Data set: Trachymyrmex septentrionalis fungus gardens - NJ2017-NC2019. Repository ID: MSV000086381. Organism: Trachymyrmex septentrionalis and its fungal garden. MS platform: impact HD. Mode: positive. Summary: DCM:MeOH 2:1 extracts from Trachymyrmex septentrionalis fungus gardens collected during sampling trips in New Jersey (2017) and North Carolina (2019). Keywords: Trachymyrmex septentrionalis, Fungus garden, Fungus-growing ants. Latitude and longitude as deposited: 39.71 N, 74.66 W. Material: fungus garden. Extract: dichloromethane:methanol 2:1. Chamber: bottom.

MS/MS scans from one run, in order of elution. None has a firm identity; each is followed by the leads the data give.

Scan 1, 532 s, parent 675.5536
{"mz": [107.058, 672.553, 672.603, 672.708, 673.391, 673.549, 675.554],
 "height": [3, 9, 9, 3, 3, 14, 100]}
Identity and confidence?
Reads as inorganic or metal-containing ion.

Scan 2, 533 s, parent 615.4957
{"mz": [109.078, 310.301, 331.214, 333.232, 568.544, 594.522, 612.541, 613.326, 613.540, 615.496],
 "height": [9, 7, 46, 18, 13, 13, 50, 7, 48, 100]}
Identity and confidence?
Formula: undetermined. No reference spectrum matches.

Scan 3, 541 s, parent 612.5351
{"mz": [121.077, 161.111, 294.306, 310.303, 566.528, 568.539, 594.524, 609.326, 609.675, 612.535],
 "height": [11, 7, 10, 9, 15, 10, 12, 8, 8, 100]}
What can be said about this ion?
Neutral losses: H2O to 594.524, CH2O2 to 566.528. Formula: undetermined. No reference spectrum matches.
